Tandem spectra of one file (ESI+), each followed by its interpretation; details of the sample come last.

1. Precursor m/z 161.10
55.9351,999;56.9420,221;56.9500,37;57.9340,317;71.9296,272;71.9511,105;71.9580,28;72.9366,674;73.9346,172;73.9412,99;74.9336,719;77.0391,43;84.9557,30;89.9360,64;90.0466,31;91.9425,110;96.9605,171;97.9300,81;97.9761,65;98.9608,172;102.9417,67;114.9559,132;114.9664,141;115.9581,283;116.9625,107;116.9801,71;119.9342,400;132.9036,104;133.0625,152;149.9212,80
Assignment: Likely inorganic or metal-containing ion. Confidence 0.80. Retention 19.7 min.

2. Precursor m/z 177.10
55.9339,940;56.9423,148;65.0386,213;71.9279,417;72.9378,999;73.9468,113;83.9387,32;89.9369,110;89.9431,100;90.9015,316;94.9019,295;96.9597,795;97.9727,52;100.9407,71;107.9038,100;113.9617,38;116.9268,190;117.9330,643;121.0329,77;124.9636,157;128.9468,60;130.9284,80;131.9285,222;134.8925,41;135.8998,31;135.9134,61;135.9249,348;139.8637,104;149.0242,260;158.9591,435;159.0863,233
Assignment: Likely inorganic or metal-containing ion. Confidence 0.80. Retention 19.7 min.

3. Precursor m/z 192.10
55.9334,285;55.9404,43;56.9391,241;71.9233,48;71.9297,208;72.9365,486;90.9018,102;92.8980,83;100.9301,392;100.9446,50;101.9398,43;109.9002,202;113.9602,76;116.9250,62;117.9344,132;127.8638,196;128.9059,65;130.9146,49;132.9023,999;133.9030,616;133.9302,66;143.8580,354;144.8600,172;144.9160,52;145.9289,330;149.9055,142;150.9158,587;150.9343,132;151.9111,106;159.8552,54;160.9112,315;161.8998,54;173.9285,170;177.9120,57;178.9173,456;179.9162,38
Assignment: Likely inorganic or metal-containing ion. Confidence 0.80. Retention 19.8 min.

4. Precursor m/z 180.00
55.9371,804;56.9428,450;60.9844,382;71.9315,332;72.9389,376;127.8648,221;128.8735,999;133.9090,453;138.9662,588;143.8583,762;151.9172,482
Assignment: Likely inorganic or metal-containing ion. This scan alone may not settle the call. Confidence 0.78. Retention 19.8 min.

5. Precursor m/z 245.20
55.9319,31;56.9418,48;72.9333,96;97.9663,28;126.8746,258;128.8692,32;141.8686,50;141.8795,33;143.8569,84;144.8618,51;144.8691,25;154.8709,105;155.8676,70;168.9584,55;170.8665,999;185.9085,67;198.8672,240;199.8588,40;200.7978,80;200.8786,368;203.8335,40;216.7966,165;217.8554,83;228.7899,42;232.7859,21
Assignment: Likely inorganic or metal-containing ion. Confidence 0.80. Retention 19.9 min.

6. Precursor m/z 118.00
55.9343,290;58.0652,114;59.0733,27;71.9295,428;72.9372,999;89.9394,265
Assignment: Likely inorganic or metal-containing ion. Confidence 0.80. Retention 19.7 min.

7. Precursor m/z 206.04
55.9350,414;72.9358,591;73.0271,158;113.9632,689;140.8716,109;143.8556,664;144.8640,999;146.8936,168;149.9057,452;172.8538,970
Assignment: Likely inorganic or metal-containing ion. Confidence 0.80. Retention 19.7 min.

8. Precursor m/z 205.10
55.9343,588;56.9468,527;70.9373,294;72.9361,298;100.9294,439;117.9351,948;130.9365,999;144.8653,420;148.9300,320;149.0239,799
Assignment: Likely inorganic or metal-containing ion. This scan alone may not settle the call. Confidence 0.78. Retention 19.7 min.

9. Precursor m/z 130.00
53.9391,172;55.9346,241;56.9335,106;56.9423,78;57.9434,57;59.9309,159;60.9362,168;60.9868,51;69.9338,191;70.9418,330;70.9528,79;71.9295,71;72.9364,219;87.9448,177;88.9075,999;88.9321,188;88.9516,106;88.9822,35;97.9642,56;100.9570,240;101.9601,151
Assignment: Likely inorganic or metal-containing ion. Confidence 0.80. Retention 19.8 min.

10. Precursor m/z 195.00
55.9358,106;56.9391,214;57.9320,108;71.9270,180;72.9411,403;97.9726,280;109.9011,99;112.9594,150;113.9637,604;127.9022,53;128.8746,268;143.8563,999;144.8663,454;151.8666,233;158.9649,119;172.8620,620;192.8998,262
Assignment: Likely inorganic or metal-containing ion. Confidence 0.80. Retention 19.9 min.

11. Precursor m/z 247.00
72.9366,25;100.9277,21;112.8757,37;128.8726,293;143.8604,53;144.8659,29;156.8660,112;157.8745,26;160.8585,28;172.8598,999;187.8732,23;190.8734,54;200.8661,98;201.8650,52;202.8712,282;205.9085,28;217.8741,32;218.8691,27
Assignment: Likely inorganic or metal-containing ion. Confidence 0.80. Retention 19.9 min.

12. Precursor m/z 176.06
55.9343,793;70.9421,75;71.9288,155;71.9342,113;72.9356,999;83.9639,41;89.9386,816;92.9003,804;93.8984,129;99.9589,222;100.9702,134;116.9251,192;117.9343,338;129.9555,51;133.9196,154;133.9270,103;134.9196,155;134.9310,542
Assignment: Likely inorganic or metal-containing ion. Confidence 0.80. Retention 19.6 min.

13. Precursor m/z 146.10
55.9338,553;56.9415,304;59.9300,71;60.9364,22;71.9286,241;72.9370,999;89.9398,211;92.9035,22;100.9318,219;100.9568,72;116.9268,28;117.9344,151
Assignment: Likely inorganic or metal-containing ion. Confidence 0.80. Retention 19.7 min.

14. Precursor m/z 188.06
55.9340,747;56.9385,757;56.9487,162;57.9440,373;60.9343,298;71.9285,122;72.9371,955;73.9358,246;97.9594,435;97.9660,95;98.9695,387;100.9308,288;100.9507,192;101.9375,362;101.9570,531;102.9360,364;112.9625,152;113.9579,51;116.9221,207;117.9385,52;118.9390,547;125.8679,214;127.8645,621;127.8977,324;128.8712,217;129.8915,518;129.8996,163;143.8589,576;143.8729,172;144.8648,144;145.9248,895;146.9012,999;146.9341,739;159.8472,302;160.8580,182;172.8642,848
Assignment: Likely inorganic or metal-containing ion. This scan alone may not settle the call. Confidence 0.78. Retention 19.7 min.

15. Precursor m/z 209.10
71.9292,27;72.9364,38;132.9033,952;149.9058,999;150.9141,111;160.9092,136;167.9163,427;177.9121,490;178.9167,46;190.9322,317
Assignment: Likely inorganic or metal-containing ion. Confidence 0.80. Retention 19.8 min.

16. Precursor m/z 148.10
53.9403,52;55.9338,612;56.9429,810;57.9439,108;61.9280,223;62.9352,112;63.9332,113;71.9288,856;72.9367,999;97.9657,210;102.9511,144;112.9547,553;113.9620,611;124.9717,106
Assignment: Likely inorganic or metal-containing ion. Confidence 0.80. Retention 19.8 min.

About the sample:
Acquired on: ABI Sciex 5600 TripleTOF
Study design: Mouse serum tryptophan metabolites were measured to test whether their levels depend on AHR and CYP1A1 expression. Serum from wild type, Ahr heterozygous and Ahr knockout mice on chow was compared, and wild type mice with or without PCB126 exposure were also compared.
Run type: standard
Sample: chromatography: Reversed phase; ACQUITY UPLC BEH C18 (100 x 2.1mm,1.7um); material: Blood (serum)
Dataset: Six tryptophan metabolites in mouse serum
